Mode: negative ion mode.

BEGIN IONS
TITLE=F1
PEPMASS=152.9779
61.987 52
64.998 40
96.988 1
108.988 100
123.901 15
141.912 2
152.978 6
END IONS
Reads as inorganic or metal-containing ion. Retention time: 5.5 min. Energy setting: 30.

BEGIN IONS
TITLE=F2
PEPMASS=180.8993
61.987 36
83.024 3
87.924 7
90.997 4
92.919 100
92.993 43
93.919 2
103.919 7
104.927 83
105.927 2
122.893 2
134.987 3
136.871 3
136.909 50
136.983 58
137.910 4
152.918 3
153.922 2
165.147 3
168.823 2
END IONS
Reads as inorganic or metal-containing ion. The spectrum may be mixed. Retention time: 5.5 min. Energy setting: 30.

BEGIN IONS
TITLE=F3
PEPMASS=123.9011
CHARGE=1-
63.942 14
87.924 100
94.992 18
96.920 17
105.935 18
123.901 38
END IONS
Reads as inorganic or metal-containing ion. Retention time: 5.5 min. Energy setting: 30.

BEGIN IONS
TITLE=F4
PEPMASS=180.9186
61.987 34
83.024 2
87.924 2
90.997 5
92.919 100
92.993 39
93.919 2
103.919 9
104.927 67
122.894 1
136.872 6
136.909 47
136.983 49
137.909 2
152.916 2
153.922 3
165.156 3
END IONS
Reads as inorganic or metal-containing ion. The spectrum may be mixed. Retention time: 5.5 min. Energy setting: 30.

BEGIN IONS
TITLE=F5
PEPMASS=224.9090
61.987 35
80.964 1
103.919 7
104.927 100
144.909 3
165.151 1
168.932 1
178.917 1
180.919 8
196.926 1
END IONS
Reads as inorganic or metal-containing ion. Retention time: 5.5 min. Energy setting: 30.

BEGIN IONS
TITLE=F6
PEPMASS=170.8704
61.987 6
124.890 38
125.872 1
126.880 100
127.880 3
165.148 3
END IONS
Reads as inorganic or metal-containing ion. The spectrum may be mixed. Retention time: 5.5 min. Energy setting: 30.

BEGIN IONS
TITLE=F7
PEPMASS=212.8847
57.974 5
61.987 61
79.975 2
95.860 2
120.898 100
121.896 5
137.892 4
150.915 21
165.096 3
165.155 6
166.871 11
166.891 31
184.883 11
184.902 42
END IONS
Reads as inorganic or metal-containing ion. Retention time: 5.5 min. Energy setting: 30.

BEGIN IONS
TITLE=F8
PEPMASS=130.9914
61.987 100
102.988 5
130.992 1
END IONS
Reads as inorganic or metal-containing ion. A better scan would help confirm this. Retention time: 5.6 min. Energy setting: 30.

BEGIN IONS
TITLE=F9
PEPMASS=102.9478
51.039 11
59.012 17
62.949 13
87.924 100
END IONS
Reads as inorganic or metal-containing ion. Retention time: 5.6 min. Energy setting: 30.

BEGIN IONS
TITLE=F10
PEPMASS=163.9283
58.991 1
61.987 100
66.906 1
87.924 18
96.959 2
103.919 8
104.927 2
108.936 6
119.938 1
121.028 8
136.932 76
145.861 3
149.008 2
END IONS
Reads as inorganic or metal-containing ion. Retention time: 5.6 min. Energy setting: 30.

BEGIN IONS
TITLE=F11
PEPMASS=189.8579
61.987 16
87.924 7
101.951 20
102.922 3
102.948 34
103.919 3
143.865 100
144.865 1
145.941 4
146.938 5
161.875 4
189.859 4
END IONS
Reads as inorganic or metal-containing ion. Retention time: 5.6 min. Energy setting: 30.

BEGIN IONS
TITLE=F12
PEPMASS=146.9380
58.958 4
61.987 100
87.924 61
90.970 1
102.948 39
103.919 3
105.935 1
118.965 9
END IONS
Reads as inorganic or metal-containing ion. Retention time: 5.6 min. Energy setting: 30.

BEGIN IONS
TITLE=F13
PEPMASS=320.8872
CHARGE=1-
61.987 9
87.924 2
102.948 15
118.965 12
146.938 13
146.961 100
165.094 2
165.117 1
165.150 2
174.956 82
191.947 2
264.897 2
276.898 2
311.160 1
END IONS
Reads as inorganic or metal-containing ion. Retention time: 5.6 min. Energy setting: 30.

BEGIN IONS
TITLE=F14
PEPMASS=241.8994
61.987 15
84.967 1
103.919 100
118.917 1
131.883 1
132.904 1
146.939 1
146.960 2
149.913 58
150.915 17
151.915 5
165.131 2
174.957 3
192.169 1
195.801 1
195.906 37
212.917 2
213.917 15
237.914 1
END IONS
Reads as inorganic or metal-containing ion. Retention time: 5.6 min. Energy setting: 30.

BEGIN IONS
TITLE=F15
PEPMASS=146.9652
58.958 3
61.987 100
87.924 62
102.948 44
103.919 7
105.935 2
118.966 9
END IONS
Reads as inorganic or metal-containing ion. The spectrum may be mixed. Retention time: 5.6 min. Energy setting: 30.

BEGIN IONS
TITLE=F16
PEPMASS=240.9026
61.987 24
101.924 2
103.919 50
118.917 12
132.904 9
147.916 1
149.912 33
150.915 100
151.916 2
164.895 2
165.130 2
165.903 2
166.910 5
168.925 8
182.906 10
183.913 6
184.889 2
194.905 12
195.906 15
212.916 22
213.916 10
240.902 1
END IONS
Reads as inorganic or metal-containing ion. The spectrum may be mixed. Retention time: 5.6 min. Energy setting: 30.

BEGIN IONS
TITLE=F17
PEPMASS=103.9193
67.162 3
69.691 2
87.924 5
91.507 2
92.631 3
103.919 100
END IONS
Reads as inorganic or metal-containing ion. A better scan would help confirm this. Retention time: 5.6 min. Energy setting: 30.

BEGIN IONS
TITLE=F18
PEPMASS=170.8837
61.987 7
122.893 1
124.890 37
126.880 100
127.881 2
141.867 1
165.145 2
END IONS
Reads as inorganic or metal-containing ion. The spectrum may be mixed. Retention time: 5.6 min. Energy setting: 30.

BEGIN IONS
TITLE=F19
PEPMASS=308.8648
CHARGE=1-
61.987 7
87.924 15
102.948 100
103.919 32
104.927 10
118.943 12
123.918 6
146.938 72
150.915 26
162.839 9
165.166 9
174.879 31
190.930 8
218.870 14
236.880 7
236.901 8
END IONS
Reads as inorganic or metal-containing ion. Retention time: 5.7 min. Energy setting: 30.

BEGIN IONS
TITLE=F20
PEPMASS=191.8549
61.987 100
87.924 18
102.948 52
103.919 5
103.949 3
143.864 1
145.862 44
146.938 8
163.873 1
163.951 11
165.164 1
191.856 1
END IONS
Reads as inorganic or metal-containing ion. The spectrum may be mixed. Retention time: 5.7 min. Energy setting: 30.

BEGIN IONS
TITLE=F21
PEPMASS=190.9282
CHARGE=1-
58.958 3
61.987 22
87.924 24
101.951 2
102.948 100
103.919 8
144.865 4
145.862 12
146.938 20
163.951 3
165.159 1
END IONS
Reads as inorganic or metal-containing ion. Retention time: 5.7 min. Energy setting: 30.

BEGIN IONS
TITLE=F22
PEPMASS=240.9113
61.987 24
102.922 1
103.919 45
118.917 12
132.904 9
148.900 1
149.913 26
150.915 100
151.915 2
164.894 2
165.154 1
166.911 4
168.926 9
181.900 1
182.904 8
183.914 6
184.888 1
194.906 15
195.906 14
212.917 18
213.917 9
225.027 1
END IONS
Reads as inorganic or metal-containing ion. Retention time: 5.7 min. Energy setting: 30.

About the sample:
Organism: Homo sapiens
Instrument: Thermo Q Exactive Orbitrap
Strain: T24 bladder cancer cell line
Method: negative mode, reversed phase
Material: cultured cells
Time: 24 h
This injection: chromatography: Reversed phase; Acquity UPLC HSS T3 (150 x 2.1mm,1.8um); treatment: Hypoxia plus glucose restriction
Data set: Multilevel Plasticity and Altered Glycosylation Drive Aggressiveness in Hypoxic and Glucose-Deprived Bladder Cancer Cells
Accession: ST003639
